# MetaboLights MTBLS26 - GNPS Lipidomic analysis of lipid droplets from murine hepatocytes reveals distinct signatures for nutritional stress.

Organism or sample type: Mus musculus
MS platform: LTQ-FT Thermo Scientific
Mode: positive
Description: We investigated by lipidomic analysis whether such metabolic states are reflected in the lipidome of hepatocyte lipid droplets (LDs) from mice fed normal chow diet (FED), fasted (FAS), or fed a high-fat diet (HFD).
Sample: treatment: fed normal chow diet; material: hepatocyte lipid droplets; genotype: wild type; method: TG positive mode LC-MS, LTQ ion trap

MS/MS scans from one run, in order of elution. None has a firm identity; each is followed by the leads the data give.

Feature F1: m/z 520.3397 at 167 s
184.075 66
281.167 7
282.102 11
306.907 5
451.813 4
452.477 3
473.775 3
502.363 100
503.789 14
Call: Tentative composition C26H51NO7P+. Some main peaks are unassigned, so the spectrum may be mixed.

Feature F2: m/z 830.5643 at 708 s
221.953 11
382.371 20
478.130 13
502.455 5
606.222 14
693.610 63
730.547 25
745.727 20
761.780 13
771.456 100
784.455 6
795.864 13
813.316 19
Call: Tentative composition C48H81NO8P+. This scan alone may not settle the call. Some main peaks are unassigned, so the spectrum may be mixed.

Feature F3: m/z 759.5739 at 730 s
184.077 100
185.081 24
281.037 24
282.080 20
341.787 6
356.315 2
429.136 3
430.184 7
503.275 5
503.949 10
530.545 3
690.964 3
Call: Probably PC 34:2, C42H80NO8P, as [M+H]+. What was isolated is the M+1 isotope of that ion.

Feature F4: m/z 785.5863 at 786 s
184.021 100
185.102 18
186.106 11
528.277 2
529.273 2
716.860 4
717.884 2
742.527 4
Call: Tentative composition C43H82N2O8P+. This scan alone may not settle the call.

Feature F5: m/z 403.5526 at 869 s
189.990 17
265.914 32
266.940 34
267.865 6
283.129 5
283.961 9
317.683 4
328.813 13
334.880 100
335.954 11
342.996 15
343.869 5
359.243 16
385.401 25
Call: Likely inorganic or metal-containing ion.

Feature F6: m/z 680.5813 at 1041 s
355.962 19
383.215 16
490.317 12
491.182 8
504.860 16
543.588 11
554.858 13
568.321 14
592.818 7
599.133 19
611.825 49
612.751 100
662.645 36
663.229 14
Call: Likely inorganic or metal-containing ion.

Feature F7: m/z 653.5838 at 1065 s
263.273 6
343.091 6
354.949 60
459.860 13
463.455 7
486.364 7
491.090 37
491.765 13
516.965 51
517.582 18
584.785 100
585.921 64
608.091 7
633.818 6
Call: Likely inorganic or metal-containing ion.

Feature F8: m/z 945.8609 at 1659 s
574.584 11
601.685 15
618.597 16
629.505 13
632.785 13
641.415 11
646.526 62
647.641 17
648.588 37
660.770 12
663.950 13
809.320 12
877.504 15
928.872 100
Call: Tentative composition C59H113N2O6+. This ion alone may not settle the call.

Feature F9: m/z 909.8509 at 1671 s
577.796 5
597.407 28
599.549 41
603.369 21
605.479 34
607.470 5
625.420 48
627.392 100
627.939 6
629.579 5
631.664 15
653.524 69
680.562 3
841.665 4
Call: Tentative composition C56H113N2O6+. This ion alone may not settle the call. Some main peaks are unassigned, so the spectrum may be mixed.

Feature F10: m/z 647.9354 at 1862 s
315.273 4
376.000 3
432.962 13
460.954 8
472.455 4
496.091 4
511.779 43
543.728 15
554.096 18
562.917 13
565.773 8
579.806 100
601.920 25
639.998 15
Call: Likely inorganic or metal-containing ion.

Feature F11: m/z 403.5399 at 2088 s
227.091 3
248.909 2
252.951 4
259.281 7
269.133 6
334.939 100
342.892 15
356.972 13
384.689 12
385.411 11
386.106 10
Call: Likely inorganic or metal-containing ion.
